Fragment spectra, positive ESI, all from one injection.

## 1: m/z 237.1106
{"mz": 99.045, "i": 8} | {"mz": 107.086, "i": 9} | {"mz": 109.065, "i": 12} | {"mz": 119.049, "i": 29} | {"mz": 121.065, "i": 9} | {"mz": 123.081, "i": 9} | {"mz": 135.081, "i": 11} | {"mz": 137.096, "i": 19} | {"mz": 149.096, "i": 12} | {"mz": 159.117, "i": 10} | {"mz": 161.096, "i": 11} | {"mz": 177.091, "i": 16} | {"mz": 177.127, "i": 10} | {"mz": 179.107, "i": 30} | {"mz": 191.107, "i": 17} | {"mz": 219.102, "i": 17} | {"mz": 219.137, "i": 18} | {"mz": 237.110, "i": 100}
Ion formula probably C11H18NaO4+. The call may need more than this one scan. Confidence 0.60. Retention time: 5.2 min.

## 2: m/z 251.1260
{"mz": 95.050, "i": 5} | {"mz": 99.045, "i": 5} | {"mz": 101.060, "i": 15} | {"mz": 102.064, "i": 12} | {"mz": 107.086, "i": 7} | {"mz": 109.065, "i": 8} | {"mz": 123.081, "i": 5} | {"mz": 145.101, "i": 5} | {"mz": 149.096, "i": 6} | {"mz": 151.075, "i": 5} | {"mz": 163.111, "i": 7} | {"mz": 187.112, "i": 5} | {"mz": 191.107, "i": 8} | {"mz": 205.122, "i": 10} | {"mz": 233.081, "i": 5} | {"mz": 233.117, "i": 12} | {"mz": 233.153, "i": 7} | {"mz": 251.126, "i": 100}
C12H20NaO4+; most likely C12H20O4 as [M+Na]+. No structure assigned. A better scan would help confirm this. Confidence 0.81. Retention time: 5.2 min.

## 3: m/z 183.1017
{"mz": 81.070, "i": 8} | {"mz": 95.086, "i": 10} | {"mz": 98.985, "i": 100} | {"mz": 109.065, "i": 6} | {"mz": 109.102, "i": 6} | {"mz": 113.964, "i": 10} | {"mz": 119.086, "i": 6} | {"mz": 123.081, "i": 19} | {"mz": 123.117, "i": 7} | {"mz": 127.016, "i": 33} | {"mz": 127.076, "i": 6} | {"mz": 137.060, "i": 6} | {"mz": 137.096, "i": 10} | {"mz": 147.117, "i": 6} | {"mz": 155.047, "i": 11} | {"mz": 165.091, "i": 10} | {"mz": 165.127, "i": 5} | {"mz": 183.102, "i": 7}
Fragment formulas: 165.091 C10H13O2+, 95.086 C7H11+. C10H15O3+; most likely C10H14O3 as [M+H]+. No structure assigned. Some main peaks are unassigned, so the spectrum may be mixed. Retention time: 5.2 min.

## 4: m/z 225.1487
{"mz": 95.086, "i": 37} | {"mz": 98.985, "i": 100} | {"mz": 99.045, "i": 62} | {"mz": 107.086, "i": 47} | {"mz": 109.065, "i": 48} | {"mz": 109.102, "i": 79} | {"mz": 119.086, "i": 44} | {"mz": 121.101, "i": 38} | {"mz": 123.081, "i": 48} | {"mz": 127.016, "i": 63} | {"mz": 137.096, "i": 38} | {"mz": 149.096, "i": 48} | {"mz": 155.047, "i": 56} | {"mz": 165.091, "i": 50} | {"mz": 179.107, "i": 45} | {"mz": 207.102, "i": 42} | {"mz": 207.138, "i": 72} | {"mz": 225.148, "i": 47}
Fragments: 207.138 C13H19O2+, 165.091 C10H13O2+, 149.096 C10H13O+, 109.102 C8H13+, 109.065 C7H9O+, 99.045 C5H7O2+. C13H21O3+; most likely C13H20O3 as [M+H]+. No structure assigned. Confidence 0.92. Retention time: 5.2 min.

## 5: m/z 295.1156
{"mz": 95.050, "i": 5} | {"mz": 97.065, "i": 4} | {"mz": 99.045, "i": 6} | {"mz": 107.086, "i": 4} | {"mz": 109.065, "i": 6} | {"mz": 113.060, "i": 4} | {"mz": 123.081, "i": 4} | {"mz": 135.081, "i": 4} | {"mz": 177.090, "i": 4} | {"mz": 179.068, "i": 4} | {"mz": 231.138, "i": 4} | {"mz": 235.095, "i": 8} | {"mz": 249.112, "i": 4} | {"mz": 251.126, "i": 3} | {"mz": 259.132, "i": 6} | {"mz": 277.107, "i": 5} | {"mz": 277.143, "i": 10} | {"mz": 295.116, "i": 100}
C13H20NaO6+; most likely C13H20O6 as [M+Na]+. No structure assigned. Confidence 0.77. Retention time: 5.2 min.

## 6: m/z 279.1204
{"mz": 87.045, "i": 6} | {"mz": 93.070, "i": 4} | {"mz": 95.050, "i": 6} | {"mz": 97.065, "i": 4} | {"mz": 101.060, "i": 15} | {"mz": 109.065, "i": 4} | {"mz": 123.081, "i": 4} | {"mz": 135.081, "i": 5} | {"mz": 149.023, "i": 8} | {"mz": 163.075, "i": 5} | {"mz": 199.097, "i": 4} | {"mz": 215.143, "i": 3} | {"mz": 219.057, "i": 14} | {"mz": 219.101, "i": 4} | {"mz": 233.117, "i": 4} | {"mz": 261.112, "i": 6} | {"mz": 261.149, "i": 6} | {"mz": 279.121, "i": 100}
Peaks explained: 149.023 C8H5O3+, 101.060 C5H9O2+, 95.050 C6H7O+. Ion formula probably C13H20NaO5+. Confidence 0.65. Retention time: 5.3 min.

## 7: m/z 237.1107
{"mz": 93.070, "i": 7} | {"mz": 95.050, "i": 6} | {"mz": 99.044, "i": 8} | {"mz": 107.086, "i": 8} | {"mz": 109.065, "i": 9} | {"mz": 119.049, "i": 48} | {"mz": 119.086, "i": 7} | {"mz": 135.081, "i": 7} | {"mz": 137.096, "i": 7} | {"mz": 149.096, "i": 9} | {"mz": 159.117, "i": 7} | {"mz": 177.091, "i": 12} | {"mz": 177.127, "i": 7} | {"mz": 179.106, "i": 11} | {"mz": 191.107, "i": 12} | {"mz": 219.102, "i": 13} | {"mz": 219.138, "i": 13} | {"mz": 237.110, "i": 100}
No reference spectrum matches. No confident formula. Losses from the precursor: H2O to 219.102, CH2O2 to 191.107, C2H4O2 to 177.091. By mass alone: 159.117 C12H15+, 149.096 C10H13O+, 137.096 C9H13O+, 135.081 C9H11O+, 109.065 C7H9O+, 107.086 C8H11+, 99.044 C5H7O2+, 93.070 C7H9+. Retention time: 5.3 min.

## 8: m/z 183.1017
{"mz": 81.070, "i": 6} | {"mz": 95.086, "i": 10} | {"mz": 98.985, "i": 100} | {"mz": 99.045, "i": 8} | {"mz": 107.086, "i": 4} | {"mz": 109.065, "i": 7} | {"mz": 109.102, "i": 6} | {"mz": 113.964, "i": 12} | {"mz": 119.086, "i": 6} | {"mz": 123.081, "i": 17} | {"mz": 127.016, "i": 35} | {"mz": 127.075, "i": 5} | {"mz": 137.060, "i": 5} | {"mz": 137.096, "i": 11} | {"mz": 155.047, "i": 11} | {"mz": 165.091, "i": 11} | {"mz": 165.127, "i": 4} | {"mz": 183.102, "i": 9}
Fragment formulas: 165.091 C10H13O2+, 137.096 C9H13O+, 99.045 C5H7O2+, 95.086 C7H11+. The ion is C10H15O3+. Some main peaks are unassigned, so the spectrum may be mixed. Retention time: 5.3 min.

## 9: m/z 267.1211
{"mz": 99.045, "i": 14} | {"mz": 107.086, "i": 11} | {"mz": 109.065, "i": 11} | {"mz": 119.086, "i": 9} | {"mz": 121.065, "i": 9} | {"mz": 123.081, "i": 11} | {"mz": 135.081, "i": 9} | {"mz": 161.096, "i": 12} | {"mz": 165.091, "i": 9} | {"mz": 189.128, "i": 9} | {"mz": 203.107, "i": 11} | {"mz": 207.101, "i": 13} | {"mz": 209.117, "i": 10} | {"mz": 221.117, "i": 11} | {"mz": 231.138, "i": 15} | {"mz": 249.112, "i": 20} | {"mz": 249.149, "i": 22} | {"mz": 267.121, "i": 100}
Ion formula probably C12H20NaO5+. A better scan would help confirm this. Confidence 0.72. Retention time: 5.3 min.

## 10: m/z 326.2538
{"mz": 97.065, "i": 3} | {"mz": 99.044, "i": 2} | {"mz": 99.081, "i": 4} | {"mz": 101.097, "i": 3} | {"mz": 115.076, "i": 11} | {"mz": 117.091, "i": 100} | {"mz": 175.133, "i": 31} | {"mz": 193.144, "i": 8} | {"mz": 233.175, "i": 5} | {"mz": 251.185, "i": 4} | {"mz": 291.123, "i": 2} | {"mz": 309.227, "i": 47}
Main product ions: 309.227 C15H33O6+, 233.175 C12H25O4+, 193.144 C9H21O4+, 175.133 C9H19O3+, 117.091 C6H13O2+, 115.076 C6H11O2+. Tentatively PPG (5), CC(O)COC(C)COC(C)COC(C)COC(C)CO or a related isomer (C15H32O6, [M+NH4]+). Likely class: Organooxygen compounds. Confidence 0.56. Retention time: 5.4 min.
Candidates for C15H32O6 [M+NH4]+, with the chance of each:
  PPG (5), CC(O)COC(C)COC(C)COC(C)COC(C)CO, p=0.33
  OCCCOCCCOCCCOCCCOCCCO, p=0.22
  CC(O)COCC(C)OCC(C)OCC(C)OCC(C)O (in silico), p=0.06
  CC(O)COC(C)COCC(C)OCC(C)OCC(C)O, p=0.04
  CC(O)COCC(C)OC(C)COCC(C)OC(C)CO, p=0.03
  not listed, p=0.32

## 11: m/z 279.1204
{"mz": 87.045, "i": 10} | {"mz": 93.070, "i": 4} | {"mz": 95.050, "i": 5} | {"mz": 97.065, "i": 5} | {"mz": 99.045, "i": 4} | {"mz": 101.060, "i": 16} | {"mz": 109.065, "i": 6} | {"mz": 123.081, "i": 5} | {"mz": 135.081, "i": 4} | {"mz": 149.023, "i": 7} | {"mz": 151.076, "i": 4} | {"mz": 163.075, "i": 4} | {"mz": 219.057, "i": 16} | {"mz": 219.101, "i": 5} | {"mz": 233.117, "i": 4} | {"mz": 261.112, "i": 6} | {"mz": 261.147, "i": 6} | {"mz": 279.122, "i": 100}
Fragment formulas: 219.101 C11H16NaO3+, 149.023 C8H5O3+, 109.065 C7H9O+, 101.060 C5H9O2+, 97.065 C6H9O+, 87.045 C4H7O2+. Ion formula probably C13H20NaO5+. Confidence 0.65. Retention time: 5.4 min.

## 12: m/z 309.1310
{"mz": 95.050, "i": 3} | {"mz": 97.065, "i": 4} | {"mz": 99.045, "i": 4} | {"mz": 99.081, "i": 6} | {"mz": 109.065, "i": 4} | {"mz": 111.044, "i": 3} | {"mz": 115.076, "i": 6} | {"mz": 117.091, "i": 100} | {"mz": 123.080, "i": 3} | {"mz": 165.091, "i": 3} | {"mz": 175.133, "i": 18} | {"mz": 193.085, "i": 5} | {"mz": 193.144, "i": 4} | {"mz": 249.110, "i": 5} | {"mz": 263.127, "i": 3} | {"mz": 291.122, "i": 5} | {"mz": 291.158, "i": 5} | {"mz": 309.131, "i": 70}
Ion formula probably C14H22NaO6+. A better scan would help confirm this. Confidence 0.75. Retention time: 5.4 min.

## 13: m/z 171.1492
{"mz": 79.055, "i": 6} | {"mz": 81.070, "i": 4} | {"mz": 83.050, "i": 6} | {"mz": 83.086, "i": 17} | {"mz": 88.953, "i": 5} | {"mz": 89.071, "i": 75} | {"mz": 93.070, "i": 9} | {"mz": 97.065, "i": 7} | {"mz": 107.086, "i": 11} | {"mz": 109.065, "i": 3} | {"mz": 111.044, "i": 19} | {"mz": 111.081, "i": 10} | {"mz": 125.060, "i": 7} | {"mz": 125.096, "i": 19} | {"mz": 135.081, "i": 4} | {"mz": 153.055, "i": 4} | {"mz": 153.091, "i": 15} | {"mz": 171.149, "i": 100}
Fragments: 125.096 C8H13O+, 111.081 C7H11O+, 107.086 C8H11+, 93.070 C7H9+, 89.071 C3H9N2O+, 83.086 C6H11+. C9H19N2O+; most likely C9H18N2O as [M+H]+. No structure assigned. Confidence 0.87. Retention time: 5.4 min.
Candidates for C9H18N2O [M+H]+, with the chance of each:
  3-Cyclohexyl-1,1-dimethylurea, CN(C)C(=O)NC1CCCCC1, p=0.24
  1-Cyclohexyl-3-ethylurea, CCNC(=O)NC1CCCCC1, p=0.05
  not listed, p=0.71

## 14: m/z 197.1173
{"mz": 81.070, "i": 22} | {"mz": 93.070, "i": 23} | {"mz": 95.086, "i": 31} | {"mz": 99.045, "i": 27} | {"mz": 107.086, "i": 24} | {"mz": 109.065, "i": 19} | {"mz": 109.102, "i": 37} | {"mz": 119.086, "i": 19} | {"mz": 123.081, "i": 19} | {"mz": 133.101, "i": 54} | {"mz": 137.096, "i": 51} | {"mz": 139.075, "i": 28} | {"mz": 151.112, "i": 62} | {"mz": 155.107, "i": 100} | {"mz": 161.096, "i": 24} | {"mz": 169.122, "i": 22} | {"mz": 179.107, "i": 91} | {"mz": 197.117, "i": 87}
Fragments: 179.107 C11H15O2+, 155.107 C9H15O2+, 151.112 C10H15O+, 133.101 C10H13+. Tentatively Loliolide, CC1(C)CC(O)CC2(C)OC(=O)C=C12 (C11H16O3, [M+H]+). Confidence 0.53. Retention time: 5.4 min.
Candidates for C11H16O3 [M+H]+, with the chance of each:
  Loliolide, CC1(C)CC(O)CC2(C)OC(=O)C=C12, p=0.53
  2-acetyl-4,4,6-trimethylcyclohexane-1,3-dione, CC(=O)C1C(=O)C(C)CC(C)(C)C1=O, p=0.03
  not listed, p=0.44

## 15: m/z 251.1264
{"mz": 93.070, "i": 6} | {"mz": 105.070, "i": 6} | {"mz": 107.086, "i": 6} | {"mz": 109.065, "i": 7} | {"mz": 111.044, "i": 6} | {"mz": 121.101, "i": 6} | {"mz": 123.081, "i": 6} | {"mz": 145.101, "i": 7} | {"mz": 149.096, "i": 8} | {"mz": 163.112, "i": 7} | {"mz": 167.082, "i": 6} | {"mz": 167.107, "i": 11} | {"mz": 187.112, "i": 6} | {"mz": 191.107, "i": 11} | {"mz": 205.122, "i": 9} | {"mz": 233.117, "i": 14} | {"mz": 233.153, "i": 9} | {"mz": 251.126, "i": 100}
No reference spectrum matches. No confident formula. Losses from the precursor: H2O to 233.117, CH2O2 to 205.122, C2H4O2 to 191.107, CH2O2 + H2O to 187.112. By mass alone: 163.112 C11H15O+, 149.096 C10H13O+, 145.101 C11H13+, 111.044 C6H7O2+, 109.065 C7H9O+, 107.086 C8H11+, 105.070 C8H9+, 93.070 C7H9+. Retention time: 5.4 min.

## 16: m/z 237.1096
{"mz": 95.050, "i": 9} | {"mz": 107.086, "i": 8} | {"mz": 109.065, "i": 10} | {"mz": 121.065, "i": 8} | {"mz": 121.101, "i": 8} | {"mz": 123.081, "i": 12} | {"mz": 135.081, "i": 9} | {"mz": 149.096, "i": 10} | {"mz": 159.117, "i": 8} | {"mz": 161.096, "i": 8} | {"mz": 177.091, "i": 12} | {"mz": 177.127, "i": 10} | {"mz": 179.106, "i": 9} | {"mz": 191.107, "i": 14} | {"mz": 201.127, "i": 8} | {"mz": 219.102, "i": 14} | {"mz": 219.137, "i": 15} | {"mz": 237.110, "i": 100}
Peaks explained: 179.106 C11H15O2+, 177.091 C11H13O2+, 149.096 C10H13O+, 135.081 C9H11O+, 109.065 C7H9O+, 95.050 C6H7O+. Ion formula probably C11H18NaO4+. Confidence 0.55. Retention time: 5.5 min.

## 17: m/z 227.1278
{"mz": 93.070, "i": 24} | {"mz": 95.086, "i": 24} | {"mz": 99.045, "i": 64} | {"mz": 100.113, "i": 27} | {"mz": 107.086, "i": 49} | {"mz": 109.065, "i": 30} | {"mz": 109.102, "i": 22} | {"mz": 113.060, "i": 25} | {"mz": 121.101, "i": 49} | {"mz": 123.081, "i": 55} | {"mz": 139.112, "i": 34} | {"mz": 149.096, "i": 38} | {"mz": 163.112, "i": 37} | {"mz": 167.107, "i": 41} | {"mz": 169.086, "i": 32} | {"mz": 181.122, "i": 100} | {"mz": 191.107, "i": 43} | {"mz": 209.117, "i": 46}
Main product ions: 209.117 C12H17O3+, 181.122 C11H17O2+, 107.086 C8H11+, 99.045 C5H7O2+. C12H19O4+; most likely C12H18O4 as [M+H]+. No structure assigned. Confidence 0.86. Retention time: 5.5 min.

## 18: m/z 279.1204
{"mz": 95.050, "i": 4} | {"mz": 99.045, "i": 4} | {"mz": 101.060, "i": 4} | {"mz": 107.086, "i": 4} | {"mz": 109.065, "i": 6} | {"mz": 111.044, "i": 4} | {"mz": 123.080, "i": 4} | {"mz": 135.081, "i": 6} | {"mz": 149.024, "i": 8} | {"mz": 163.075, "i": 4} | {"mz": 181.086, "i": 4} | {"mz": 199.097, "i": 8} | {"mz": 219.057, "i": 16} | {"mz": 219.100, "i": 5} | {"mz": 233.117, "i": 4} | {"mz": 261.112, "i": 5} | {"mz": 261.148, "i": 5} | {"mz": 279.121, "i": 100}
The ion is C13H20NaO5+. This ion alone may not settle the call. Confidence 0.98. Retention time: 5.5 min.

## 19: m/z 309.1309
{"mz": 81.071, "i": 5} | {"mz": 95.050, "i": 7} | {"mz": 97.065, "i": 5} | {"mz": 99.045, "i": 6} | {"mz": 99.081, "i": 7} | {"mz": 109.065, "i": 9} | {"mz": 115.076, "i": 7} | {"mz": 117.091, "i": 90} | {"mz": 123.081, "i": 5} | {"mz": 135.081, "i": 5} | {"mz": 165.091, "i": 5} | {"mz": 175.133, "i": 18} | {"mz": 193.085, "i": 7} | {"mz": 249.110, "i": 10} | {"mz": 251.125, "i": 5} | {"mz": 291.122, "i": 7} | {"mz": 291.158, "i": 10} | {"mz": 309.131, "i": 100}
Ion formula probably C14H22NaO6+. A better scan would help confirm this. Confidence 0.88. Retention time: 5.5 min.

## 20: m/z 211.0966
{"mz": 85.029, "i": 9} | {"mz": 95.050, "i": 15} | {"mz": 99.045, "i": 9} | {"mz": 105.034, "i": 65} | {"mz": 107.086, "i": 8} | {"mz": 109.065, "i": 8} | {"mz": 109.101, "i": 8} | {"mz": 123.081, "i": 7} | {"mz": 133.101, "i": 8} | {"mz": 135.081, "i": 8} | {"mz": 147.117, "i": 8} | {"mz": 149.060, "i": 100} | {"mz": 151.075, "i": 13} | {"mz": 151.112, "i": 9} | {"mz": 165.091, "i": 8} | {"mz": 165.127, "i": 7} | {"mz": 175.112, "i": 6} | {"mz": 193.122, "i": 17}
Main product ions: 149.060 C9H9O2+, 105.034 C7H5O+, 95.050 C6H7O+. Tentatively 2-(2-Hydroxyethoxy)ethyl benzoate, O=C(OCCOCCO)c1ccccc1 (C11H14O4, [M+H]+). Likely class: Benzene and substituted derivatives. Confidence 0.56. Retention time: 5.5 min.
Candidates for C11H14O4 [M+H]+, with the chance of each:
  2-(2-Hydroxyethoxy)ethyl benzoate, O=C(OCCOCCO)c1ccccc1, p=0.56
  not listed, p=0.44

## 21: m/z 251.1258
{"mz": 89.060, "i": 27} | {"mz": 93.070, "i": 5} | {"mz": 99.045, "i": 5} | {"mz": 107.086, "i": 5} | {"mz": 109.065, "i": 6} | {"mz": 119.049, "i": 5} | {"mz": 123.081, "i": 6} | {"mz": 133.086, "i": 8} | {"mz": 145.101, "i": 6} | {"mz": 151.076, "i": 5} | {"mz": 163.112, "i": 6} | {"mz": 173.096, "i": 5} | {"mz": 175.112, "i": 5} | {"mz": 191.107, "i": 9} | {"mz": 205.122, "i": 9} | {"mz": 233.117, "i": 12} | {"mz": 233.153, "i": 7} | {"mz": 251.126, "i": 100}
C12H20NaO4+; most likely C12H20O4 as [M+Na]+. No structure assigned. A better scan would help confirm this. Confidence 0.85. Retention time: 5.5 min.

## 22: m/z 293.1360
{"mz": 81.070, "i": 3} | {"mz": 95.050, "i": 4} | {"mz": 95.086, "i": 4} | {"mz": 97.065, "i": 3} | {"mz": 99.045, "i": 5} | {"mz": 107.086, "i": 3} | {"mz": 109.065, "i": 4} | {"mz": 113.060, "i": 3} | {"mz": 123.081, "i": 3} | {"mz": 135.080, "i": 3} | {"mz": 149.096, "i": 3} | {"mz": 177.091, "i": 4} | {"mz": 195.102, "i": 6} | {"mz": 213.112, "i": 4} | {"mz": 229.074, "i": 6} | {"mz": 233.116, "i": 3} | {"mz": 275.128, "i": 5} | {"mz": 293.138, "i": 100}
Assigned ions: 195.102 C11H15O3+, 99.045 C5H7O2+, 95.050 C6H7O+. C14H22NaO5+; most likely C14H22O5 as [M+Na]+. No structure assigned. Confidence 0.87. Retention time: 5.5 min.

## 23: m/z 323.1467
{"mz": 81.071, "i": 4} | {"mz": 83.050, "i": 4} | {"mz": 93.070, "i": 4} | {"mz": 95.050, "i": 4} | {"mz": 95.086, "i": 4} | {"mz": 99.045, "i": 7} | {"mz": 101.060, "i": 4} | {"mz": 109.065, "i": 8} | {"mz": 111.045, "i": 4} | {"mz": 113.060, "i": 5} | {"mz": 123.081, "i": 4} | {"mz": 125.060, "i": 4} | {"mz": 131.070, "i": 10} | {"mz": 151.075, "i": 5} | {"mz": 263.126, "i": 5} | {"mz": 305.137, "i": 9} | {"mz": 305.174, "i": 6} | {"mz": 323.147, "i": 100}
Ion formula probably C15H24NaO6+. Confidence 0.84. Retention time: 5.5 min.

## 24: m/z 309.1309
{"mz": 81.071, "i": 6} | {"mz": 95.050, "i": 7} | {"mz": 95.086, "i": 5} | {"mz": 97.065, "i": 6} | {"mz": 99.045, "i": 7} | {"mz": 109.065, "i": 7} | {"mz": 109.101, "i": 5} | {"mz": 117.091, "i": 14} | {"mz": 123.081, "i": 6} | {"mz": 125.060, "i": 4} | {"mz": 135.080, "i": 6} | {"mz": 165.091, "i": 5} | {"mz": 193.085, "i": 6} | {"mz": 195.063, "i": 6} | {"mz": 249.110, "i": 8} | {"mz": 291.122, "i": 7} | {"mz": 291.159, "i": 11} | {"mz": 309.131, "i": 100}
C14H22NaO6+; most likely C14H22O6 as [M+Na]+. No structure assigned. A better scan would help confirm this. Confidence 0.72. Retention time: 5.6 min.

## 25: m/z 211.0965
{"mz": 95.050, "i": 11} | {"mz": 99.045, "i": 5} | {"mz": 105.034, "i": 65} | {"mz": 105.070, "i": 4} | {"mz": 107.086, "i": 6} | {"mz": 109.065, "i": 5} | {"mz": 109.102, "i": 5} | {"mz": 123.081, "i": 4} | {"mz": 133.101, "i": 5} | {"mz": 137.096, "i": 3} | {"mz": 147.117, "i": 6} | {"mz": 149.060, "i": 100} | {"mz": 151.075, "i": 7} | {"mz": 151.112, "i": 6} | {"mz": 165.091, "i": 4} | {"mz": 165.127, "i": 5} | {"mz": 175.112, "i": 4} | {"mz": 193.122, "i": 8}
Fragment formulas: 149.060 C9H9O2+, 105.034 C7H5O+, 95.050 C6H7O+. Tentatively 2-(2-Hydroxyethoxy)ethyl benzoate, O=C(OCCOCCO)c1ccccc1 (C11H14O4, [M+H]+). Likely class: Benzene and substituted derivatives. Confidence 0.56. Retention time: 5.6 min.
Candidates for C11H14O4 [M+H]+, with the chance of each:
  2-(2-Hydroxyethoxy)ethyl benzoate, O=C(OCCOCCO)c1ccccc1, p=0.56
  not listed, p=0.44

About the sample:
Study organism: Lingulodinium
Acquired on: Q Exactive
Preparation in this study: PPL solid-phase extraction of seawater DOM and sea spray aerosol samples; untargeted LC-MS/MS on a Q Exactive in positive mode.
Study design: Environmental metabolomics of seawater dissolved organic matter and sea spray aerosol collected during a spring dinoflagellate red tide at a coastal pier. Samples were taken on successive days to follow changes over the bloom.
Method: positive mode
Material: sea spray aerosol (PPL extracted)
Setting: coastal pier, red tide bloom
Dataset: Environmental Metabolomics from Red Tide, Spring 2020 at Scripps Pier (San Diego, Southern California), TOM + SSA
